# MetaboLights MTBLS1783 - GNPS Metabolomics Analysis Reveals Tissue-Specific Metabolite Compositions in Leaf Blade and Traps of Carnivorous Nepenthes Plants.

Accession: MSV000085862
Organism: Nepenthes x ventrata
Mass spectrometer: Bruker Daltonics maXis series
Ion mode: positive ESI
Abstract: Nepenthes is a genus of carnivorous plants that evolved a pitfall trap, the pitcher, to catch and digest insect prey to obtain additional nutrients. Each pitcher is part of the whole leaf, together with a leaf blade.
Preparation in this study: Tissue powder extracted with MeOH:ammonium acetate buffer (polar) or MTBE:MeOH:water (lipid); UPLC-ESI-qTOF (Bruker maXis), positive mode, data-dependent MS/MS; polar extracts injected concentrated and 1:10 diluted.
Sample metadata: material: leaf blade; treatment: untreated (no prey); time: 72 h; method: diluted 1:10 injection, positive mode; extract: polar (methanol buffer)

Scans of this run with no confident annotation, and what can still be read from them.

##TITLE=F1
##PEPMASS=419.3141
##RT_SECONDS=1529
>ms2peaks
add_peak(57.0703, 207) [C4H9+];
add_peak(78.0015, 166);
add_peak(84.0876, 121);
add_peak(85.1005, 114) [C6H13+];
add_peak(123.0425, 97) [C7H7O2+];
add_peak(123.0774, 119);
add_peak(137.0594, 114) [C8H9O2+];
add_peak(149.0226, 999) [C8H5O3+];
add_peak(154.1215, 93);
add_peak(178.0918, 95)
$$$$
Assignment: Ion C26H43O4+, likely [M+H]+ of C26H42O4; structure open. Class: Benzene and substituted derivatives.
Chance of each structure for C26H42O4 [M+H]+: Diisononyl phthalate, CC(C)CCCCCCOC(=O)c1ccccc1C(=O)OCCCCCCC(C)C, p=21%; Octyl decyl phthalate, CCCCCCCCCCOC(=O)c1ccccc1C(=O)OCCCCCCCC, p=4%; Bis(3,5,5-trimethylhexyl) phthalate, CC(CCOC(=O)c1ccccc1C(=O)OCCC(C)CC(C)(C)C)CC(C)(C)C, p=3%; none of these, p=72%

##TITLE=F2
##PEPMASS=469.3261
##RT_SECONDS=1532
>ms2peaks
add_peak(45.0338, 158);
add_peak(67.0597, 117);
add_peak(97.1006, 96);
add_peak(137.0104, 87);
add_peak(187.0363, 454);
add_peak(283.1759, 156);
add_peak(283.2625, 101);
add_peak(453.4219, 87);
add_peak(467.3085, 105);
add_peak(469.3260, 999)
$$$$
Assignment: Small ions: 97.1006 C7H13+, 45.0338 C2H5O+.

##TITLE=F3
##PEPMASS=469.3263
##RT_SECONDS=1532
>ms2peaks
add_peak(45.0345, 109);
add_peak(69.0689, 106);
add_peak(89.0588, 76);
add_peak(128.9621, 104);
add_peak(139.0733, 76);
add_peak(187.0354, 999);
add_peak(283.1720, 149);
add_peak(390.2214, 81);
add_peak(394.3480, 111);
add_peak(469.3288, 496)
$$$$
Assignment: Tentative composition C30H45O4+. This scan alone may not settle the call. Some main peaks are unassigned, so the spectrum may be mixed.

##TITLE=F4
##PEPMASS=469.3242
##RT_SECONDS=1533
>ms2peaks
add_peak(45.0342, 97) [C2H5O+];
add_peak(79.0527, 102);
add_peak(133.0857, 130);
add_peak(133.1015, 94) [C10H13+];
add_peak(187.0354, 753) [C9H8NaO3+];
add_peak(188.0406, 222);
add_peak(267.0002, 102);
add_peak(270.9615, 113);
add_peak(283.1785, 203);
add_peak(469.3296, 999) [C28H46NaO4+ (precursor)]
$$$$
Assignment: Tentative composition C28H46NaO4+. Another ion of the same compound would help confirm this.

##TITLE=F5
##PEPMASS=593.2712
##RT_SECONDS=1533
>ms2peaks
add_peak(95.0862, 141) [C7H11+];
add_peak(97.0567, 144);
add_peak(266.1583, 166);
add_peak(459.2121, 221) [C29H31O5+];
add_peak(460.2348, 144);
add_peak(506.2162, 160) [C32H30N2O4+•];
add_peak(532.4854, 149);
add_peak(533.2562, 486) [C33H33N4O3+ (loss of C2H4O2)];
add_peak(534.2587, 370);
add_peak(593.2787, 999) [C35H37N4O5+ (precursor)]
$$$$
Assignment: Tentative composition C35H37N4O5+. This scan alone may not settle the call.

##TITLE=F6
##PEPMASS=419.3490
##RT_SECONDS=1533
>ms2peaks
add_peak(57.0699, 232) [C4H9+];
add_peak(69.0707, 130) [C5H9+];
add_peak(85.1023, 134);
add_peak(137.0592, 999) [C8H9O2+];
add_peak(138.0666, 114) [C8H10O2+•];
add_peak(149.0220, 495);
add_peak(149.0924, 104);
add_peak(163.0753, 216) [C10H11O2+];
add_peak(177.0915, 393) [C11H13O2+];
add_peak(191.1064, 200) [C12H15O2+]
$$$$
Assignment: Ion C27H47O3+, likely [M+H]+ of C27H46O3; structure open. Class: Prenol lipids.
Chance of each structure for C27H46O3 [M+H]+: Cc1cc(O)cc2c1OC(C)(CCCC(C)CCCC(C)CCCC(C)CO)CC2, p=10%; none of these, p=90%

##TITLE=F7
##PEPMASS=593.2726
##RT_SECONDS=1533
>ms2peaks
add_peak(119.0822, 126) [C4H11N2O2+];
add_peak(137.1391, 135);
add_peak(261.2242, 113);
add_peak(310.3103, 129);
add_peak(313.2787, 119);
add_peak(447.2270, 156) [C27H31N2O4+];
add_peak(505.2281, 122);
add_peak(533.2556, 632) [C33H33N4O3+ (loss of C2H4O2)];
add_peak(534.2648, 145);
add_peak(593.2788, 999) [C35H37N4O5+ (precursor)]
$$$$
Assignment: Tentative composition C35H37N4O5+. This scan alone may not settle the call.

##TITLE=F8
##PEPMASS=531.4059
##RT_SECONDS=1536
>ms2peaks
add_peak(73.0280, 225) [C3H5O2+];
add_peak(77.0057, 112) [C2H5OS+];
add_peak(85.1040, 116);
add_peak(105.0005, 999) [C3H5O2S+];
add_peak(106.0037, 96);
add_peak(111.1151, 171);
add_peak(123.0100, 98) [C3H7O3S+];
add_peak(124.0436, 109);
add_peak(177.9836, 96);
add_peak(345.2041, 157)
$$$$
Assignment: Likely CCCCCCCCCCCCOC(=O)CCSCCC(=O)OCCCCCCC(O)CCCCC or a close isomer (C30H58O5S, [M+H]+). Class: Carboxylic acids and derivatives.
Chance of each structure for C30H58O5S [M+H]+: Didodecyl 3,3'-sulphinylbispropionate, CCCCCCCCCCCCOC(=O)CC[S+]([O-])CCC(=O)OCCCCCCCCCCCC, p=22%; CCCCCCCCCCCCOC(=O)CCSCCC(=O)OCCCCCCC(O)CCCCC, p=12%; none of these, p=66%

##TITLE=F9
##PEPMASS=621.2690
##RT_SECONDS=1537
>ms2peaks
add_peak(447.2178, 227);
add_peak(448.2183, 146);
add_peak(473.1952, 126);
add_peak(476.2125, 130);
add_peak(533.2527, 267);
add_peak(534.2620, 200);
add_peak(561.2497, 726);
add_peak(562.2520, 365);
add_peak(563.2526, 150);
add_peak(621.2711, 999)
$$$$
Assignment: Precursor loses C2H4O2 to 561.2497.

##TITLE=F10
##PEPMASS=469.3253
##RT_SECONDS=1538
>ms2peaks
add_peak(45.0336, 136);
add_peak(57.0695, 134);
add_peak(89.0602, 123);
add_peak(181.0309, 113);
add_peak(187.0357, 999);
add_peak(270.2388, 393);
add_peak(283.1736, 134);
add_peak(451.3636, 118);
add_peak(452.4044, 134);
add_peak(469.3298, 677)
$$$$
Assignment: Tentative composition C30H45O4+. This scan alone may not settle the call. Some main peaks are unassigned, so the spectrum may be mixed.

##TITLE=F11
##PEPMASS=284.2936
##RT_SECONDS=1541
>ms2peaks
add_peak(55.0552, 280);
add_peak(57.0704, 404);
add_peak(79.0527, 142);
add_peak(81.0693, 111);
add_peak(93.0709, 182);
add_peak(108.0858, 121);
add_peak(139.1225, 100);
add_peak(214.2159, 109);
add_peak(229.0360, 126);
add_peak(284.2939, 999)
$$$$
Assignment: Ion formula C18H38NO+; adduct and structure open.

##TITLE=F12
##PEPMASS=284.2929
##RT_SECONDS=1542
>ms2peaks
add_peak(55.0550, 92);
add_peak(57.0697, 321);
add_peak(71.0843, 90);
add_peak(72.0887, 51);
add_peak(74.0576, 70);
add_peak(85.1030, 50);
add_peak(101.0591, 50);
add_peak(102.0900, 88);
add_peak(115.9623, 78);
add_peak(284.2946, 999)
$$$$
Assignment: Tentative composition C18H38NO+.

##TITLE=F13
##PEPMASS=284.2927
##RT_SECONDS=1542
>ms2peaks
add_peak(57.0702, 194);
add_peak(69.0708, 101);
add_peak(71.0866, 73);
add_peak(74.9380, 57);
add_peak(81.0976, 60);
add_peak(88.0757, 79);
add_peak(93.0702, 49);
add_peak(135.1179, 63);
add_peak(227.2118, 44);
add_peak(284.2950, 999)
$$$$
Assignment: Tentative composition C18H38NO+.

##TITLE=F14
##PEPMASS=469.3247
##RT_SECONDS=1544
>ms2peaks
add_peak(57.0696, 148) [C4H9+];
add_peak(83.0868, 80);
add_peak(89.0596, 73);
add_peak(106.0864, 105);
add_peak(141.1277, 65) [C9H17O+];
add_peak(187.0357, 800) [C9H8NaO3+];
add_peak(188.0405, 131);
add_peak(270.2425, 423);
add_peak(283.1719, 196);
add_peak(469.3270, 999) [C28H46NaO4+ (precursor)]
$$$$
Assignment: Tentative composition C28H46NaO4+. Another ion of the same compound would help confirm this.

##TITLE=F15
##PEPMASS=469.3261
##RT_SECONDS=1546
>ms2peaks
add_peak(88.0760, 31);
add_peak(134.0887, 23);
add_peak(187.0359, 999) [C9H8NaO3+];
add_peak(188.0383, 79);
add_peak(205.0442, 29);
add_peak(270.2428, 135);
add_peak(271.2425, 38);
add_peak(284.1824, 37);
add_peak(288.2539, 25);
add_peak(469.3290, 815) [C28H46NaO4+ (precursor)]
$$$$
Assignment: Tentative composition C28H46NaO4+. Another ion of the same compound would help confirm this.

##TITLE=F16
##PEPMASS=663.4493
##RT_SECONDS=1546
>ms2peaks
add_peak(57.0718, 105);
add_peak(383.1399, 147) [C22H24O4P+];
add_peak(439.2048, 324) [C26H32O4P+];
add_peak(440.2054, 248);
add_peak(479.1938, 103);
add_peak(495.2657, 999) [C30H40O4P+];
add_peak(495.3100, 135);
add_peak(496.2697, 403);
add_peak(551.3275, 181) [C34H48O4P+];
add_peak(663.4578, 498) [C42H64O4P+ (precursor)]
$$$$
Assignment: Ion C42H64O4P+, likely [M+H]+ of C42H63O4P; structure open. Class: Organic phosphoric acids and derivatives.
Chance of each structure for C42H63O4P [M+H]+: Tris(2,4-di-tert-butylphenyl)phosphate, CC(C)(C)c1ccc(OP(=O)(Oc2ccc(C(C)(C)C)cc2C(C)(C)C)Oc2ccc(C(C)(C)C)cc2C(C)(C)C)c(C(C)(C)C)c1, p=20%; tris(2,3-ditert-butylphenyl) phosphate, CC(C)(C)c1cccc(OP(=O)(Oc2cccc(C(C)(C)C)c2C(C)(C)C)Oc2cccc(C(C)(C)C)c2C(C)(C)C)c1C(C)(C)C, p=7%; tris(2,6-ditert-butylphenyl) phosphate, CC(C)(C)c1cccc(C(C)(C)C)c1OP(=O)(Oc1c(C(C)(C)C)cccc1C(C)(C)C)Oc1c(C(C)(C)C)cccc1C(C)(C)C, p=6%; tris(2,5-ditert-butylphenyl) phosphate, CC(C)(C)c1ccc(C(C)(C)C)c(OP(=O)(Oc2cc(C(C)(C)C)ccc2C(C)(C)C)Oc2cc(C(C)(C)C)ccc2C(C)(C)C)c1, p=4%; none of these, p=63%

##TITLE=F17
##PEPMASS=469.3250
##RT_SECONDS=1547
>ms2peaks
add_peak(67.0556, 27);
add_peak(71.0846, 26);
add_peak(161.9045, 32);
add_peak(178.1141, 24);
add_peak(187.0363, 999) [C9H8NaO3+];
add_peak(188.0394, 60);
add_peak(205.0493, 49);
add_peak(270.2419, 147);
add_peak(305.2837, 32);
add_peak(469.3292, 886) [C28H46NaO4+ (precursor)]
$$$$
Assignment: Tentative composition C28H46NaO4+. Another ion of the same compound would help confirm this.

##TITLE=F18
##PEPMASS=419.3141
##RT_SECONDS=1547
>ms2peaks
add_peak(57.0701, 279) [C4H9+];
add_peak(71.0850, 451) [C5H11+];
add_peak(72.0869, 98);
add_peak(85.1009, 117) [C6H13+];
add_peak(127.1470, 129) [C9H19+];
add_peak(149.0219, 999) [C8H5O3+];
add_peak(150.0243, 89);
add_peak(167.0337, 115) [C8H7O4+];
add_peak(303.1495, 103);
add_peak(401.4254, 103)
$$$$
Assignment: Tentatively Diisononyl phthalate, CC(C)CCCCCCOC(=O)c1ccccc1C(=O)OCCCCCCC(C)C or a related isomer (C26H42O4, [M+H]+). Class: Benzene and substituted derivatives. This scan alone may not settle the call.
Chance of each structure for C26H42O4 [M+H]+: Octyl decyl phthalate, CCCCCCCCCCOC(=O)c1ccccc1C(=O)OCCCCCCCC, p=4%; bis(6,6-dimethylheptyl) benzene-1,2-dicarboxylate, CC(C)(C)CCCCCOC(=O)c1ccccc1C(=O)OCCCCCC(C)(C)C, p=4%; Diisononyl phthalate, CC(C)CCCCCCOC(=O)c1ccccc1C(=O)OCCCCCCC(C)C, p=4%; none of these, p=88%

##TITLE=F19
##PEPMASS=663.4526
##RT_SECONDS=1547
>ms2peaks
add_peak(383.1366, 144);
add_peak(384.1440, 129);
add_peak(439.2041, 430) [C26H32O4P+];
add_peak(440.2074, 265) [C26H33O4P+•];
add_peak(495.2653, 999) [C30H40O4P+];
add_peak(496.2680, 453);
add_peak(551.3279, 229) [C34H48O4P+];
add_peak(607.4003, 219);
add_peak(608.3959, 131) [C38H57O4P+•];
add_peak(663.4506, 481) [C42H64O4P+ (precursor)]
$$$$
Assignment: Likely Tris(2,4-di-tert-butylphenyl)phosphate, CC(C)(C)c1ccc(OP(=O)(Oc2ccc(C(C)(C)C)cc2C(C)(C)C)Oc2ccc(C(C)(C)C)cc2C(C)(C)C)c(C(C)(C)C)c1 (C42H63O4P, [M+H]+). Class: Organic phosphoric acids and derivatives. This scan alone may not settle the call.
Chance of each structure for C42H63O4P [M+H]+: Tris(2,4-di-tert-butylphenyl)phosphate, CC(C)(C)c1ccc(OP(=O)(Oc2ccc(C(C)(C)C)cc2C(C)(C)C)Oc2ccc(C(C)(C)C)cc2C(C)(C)C)c(C(C)(C)C)c1, p=77%; tris(3,5-ditert-butylphenyl) phosphate, CC(C)(C)c1cc(OP(=O)(Oc2cc(C(C)(C)C)cc(C(C)(C)C)c2)Oc2cc(C(C)(C)C)cc(C(C)(C)C)c2)cc(C(C)(C)C)c1, p=3%; none of these, p=20%

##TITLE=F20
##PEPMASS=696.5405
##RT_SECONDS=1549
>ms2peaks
add_peak(96.0816, 188) [C6H10N+];
add_peak(122.0959, 132) [C8H12N+];
add_peak(247.2478, 132);
add_peak(250.2521, 256) [C17H32N+];
add_peak(251.2561, 134);
add_peak(262.2527, 999) [C18H32N+];
add_peak(263.2585, 373);
add_peak(516.4770, 329) [C34H62NO2+];
add_peak(518.4860, 144) [C38H62+•];
add_peak(696.5422, 278) [C40H74NO8+ (precursor)]
$$$$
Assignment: A weak lead: HexCer 34:3;O2, C40H73NO8, [M+H]+.

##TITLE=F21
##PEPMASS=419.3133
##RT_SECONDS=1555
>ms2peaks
add_peak(71.0854, 827) [C5H11+];
add_peak(72.0891, 162);
add_peak(85.1011, 168) [C6H13+];
add_peak(125.0988, 97);
add_peak(127.1478, 147) [C9H19+];
add_peak(138.1339, 94);
add_peak(149.0222, 999) [C8H5O3+];
add_peak(167.0332, 95) [C8H7O4+];
add_peak(316.2764, 94);
add_peak(352.6744, 90)
$$$$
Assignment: Ion C26H43O4+, likely [M+H]+ of C26H42O4; structure open.
Chance of each structure for C26H42O4 [M+H]+: Diisononyl phthalate, CC(C)CCCCCCOC(=O)c1ccccc1C(=O)OCCCCCCC(C)C, p=7%; Octyl decyl phthalate, CCCCCCCCCCOC(=O)c1ccccc1C(=O)OCCCCCCCC, p=5%; Maxacalcitol, C=C1C(=CC=C2CCCC3(C)C2CCC3C(C)OCCC(C)(C)O)CC(O)CC1O, p=3%; none of these, p=85%

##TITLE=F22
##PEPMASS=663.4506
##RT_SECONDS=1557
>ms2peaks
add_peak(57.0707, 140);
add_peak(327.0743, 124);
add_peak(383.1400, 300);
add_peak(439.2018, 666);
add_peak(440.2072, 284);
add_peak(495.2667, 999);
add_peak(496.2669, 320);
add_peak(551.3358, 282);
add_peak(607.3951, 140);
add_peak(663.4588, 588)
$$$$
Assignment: Small ions: 57.0707 C4H9+.

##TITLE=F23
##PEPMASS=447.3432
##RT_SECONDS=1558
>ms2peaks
add_peak(57.0733, 144);
add_peak(69.0710, 339) [C5H9+];
add_peak(71.0844, 208) [C5H11+];
add_peak(111.0836, 136);
add_peak(137.0597, 218) [C8H9O2+];
add_peak(151.0751, 319) [C9H11O2+];
add_peak(167.0702, 999) [C9H11O3+];
add_peak(195.0691, 182);
add_peak(252.9684, 162);
add_peak(447.3427, 272) [C28H47O4+ (precursor)]
$$$$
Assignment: Ion formula C28H47O4+; adduct and structure open. This scan alone may not settle the call.

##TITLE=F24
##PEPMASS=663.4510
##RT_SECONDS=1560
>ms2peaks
add_peak(383.1414, 284) [C22H24O4P+];
add_peak(384.1437, 192);
add_peak(439.2017, 818) [C26H32O4P+];
add_peak(440.2069, 324);
add_peak(495.2667, 999) [C30H40O4P+];
add_peak(496.2650, 292);
add_peak(551.3320, 233);
add_peak(552.3320, 232) [C34H49O4P+•];
add_peak(608.3892, 205);
add_peak(663.4514, 459) [C42H64O4P+ (precursor)]
$$$$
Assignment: Tentatively Tris(2,4-di-tert-butylphenyl)phosphate, CC(C)(C)c1ccc(OP(=O)(Oc2ccc(C(C)(C)C)cc2C(C)(C)C)Oc2ccc(C(C)(C)C)cc2C(C)(C)C)c(C(C)(C)C)c1 (C42H63O4P, [M+H]+). Class: Organic phosphoric acids and derivatives.
Chance of each structure for C42H63O4P [M+H]+: Tris(2,4-di-tert-butylphenyl)phosphate, CC(C)(C)c1ccc(OP(=O)(Oc2ccc(C(C)(C)C)cc2C(C)(C)C)Oc2ccc(C(C)(C)C)cc2C(C)(C)C)c(C(C)(C)C)c1, p=53%; none of these, p=47%

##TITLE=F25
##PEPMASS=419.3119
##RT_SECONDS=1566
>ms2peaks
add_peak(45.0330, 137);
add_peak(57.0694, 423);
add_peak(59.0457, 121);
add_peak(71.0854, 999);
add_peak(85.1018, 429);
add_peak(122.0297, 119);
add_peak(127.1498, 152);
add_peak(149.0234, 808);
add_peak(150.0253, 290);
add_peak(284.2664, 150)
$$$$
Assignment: Small ions: 85.1018 C6H13+, 71.0854 C5H11+, 57.0694 C4H9+, 45.0330 C2H5O+. Formula candidates: C26H43O4+, score 0.36. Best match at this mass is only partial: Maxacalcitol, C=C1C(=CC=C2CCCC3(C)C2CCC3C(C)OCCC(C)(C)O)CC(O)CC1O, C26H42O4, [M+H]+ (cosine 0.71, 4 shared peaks).

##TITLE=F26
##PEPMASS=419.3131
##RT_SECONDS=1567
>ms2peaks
add_peak(57.0706, 489) [C4H9+];
add_peak(71.0857, 625) [C5H11+];
add_peak(72.0885, 162);
add_peak(85.1001, 175) [C6H13+];
add_peak(110.0788, 71);
add_peak(121.0297, 71);
add_peak(127.1483, 98) [C9H19+];
add_peak(149.0227, 999) [C8H5O3+];
add_peak(150.0254, 149);
add_peak(277.1259, 65)
$$$$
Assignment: Ion C26H43O4+, likely [M+H]+ of C26H42O4; structure open. This scan alone may not settle the call.
Chance of each structure for C26H42O4 [M+H]+: Diisononyl phthalate, CC(C)CCCCCCOC(=O)c1ccccc1C(=O)OCCCCCCC(C)C, p=7%; 2-O-heptan-4-yl 1-O-undecyl benzene-1,2-dicarboxylate, CCCCCCCCCCCOC(=O)c1ccccc1C(=O)OC(CCC)CCC, p=7%; Octyl decyl phthalate, CCCCCCCCCCOC(=O)c1ccccc1C(=O)OCCCCCCCC, p=6%; bis(4,5-dimethylheptyl) benzene-1,2-dicarboxylate, CCC(C)C(C)CCCOC(=O)c1ccccc1C(=O)OCCCC(C)C(C)CC, p=5%; bis(4,6-dimethylheptyl) benzene-1,2-dicarboxylate, CC(C)CC(C)CCCOC(=O)c1ccccc1C(=O)OCCCC(C)CC(C)C, p=4%; none of these, p=71%

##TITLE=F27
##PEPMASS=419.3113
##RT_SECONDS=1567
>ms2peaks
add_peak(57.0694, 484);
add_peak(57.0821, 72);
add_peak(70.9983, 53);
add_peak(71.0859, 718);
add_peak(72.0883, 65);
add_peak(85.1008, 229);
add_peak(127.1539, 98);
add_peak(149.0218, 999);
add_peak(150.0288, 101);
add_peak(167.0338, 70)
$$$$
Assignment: Small ions: 85.1008 C6H13+, 71.0859 C5H11+, 57.0694 C4H9+. Formula candidates: C24H44NaO4+, score 0.09. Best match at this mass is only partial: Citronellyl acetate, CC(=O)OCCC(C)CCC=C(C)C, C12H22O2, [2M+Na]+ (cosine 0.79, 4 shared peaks).

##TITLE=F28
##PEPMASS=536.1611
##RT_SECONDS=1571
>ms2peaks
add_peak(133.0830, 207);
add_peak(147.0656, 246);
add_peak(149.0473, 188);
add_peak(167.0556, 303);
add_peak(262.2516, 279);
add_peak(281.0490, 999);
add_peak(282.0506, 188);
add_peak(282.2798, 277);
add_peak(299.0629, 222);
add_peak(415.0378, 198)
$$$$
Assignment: Unassigned.

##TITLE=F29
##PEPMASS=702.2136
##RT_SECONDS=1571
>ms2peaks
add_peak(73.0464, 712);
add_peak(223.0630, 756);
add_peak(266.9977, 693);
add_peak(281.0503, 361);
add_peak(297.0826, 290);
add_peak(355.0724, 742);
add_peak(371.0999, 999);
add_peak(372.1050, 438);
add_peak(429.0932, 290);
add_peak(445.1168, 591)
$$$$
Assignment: No annotation.

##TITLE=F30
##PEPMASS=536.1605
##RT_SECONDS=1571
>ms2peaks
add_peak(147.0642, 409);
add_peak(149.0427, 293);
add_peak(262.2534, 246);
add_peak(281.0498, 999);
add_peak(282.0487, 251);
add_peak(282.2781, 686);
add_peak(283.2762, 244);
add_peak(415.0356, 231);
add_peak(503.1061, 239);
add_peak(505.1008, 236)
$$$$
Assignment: Not annotated.

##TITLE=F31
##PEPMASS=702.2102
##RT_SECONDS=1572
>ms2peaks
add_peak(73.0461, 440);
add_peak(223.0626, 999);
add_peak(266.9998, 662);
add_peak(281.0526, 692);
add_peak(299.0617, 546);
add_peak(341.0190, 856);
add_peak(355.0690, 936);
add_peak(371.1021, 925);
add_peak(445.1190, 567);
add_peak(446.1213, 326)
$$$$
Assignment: No annotation.

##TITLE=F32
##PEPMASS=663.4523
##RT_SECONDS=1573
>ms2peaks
add_peak(57.0693, 196) [C4H9+ (piece *C(C)(C)C)];
add_peak(383.1371, 322) [C22H24O4P+];
add_peak(439.2032, 851) [C26H32O4P+];
add_peak(440.2062, 227);
add_peak(495.2671, 999) [C30H40O4P+];
add_peak(496.2686, 338);
add_peak(497.2795, 109) [C30H42O4P+];
add_peak(551.3270, 184) [C34H48O4P+];
add_peak(607.3885, 207) [C38H56O4P+ (loss of C4H8)];
add_peak(663.4530, 480) [C42H64O4P+ (precursor)]
$$$$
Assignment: Likely Tris(2,4-di-tert-butylphenyl)phosphate, CC(C)(C)c1ccc(OP(=O)(Oc2ccc(C(C)(C)C)cc2C(C)(C)C)Oc2ccc(C(C)(C)C)cc2C(C)(C)C)c(C(C)(C)C)c1 (C42H63O4P, [M+H]+). Class: Organic phosphoric acids and derivatives.
Chance of each structure for C42H63O4P [M+H]+: Tris(2,4-di-tert-butylphenyl)phosphate, CC(C)(C)c1ccc(OP(=O)(Oc2ccc(C(C)(C)C)cc2C(C)(C)C)Oc2ccc(C(C)(C)C)cc2C(C)(C)C)c(C(C)(C)C)c1, p=81%; none of these, p=19%

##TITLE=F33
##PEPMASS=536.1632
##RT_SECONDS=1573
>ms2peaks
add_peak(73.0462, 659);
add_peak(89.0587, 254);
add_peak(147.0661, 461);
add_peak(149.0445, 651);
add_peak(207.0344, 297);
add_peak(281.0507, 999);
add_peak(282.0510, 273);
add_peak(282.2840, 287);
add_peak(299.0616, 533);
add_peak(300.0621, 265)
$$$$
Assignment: Small ions: 89.0587 C4H9O2+.

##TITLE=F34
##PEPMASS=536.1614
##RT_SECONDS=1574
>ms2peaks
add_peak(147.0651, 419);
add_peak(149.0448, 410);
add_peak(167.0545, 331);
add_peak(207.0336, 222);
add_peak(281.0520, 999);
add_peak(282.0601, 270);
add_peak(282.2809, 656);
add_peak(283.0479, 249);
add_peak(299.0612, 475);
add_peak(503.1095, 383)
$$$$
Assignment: Not annotated.
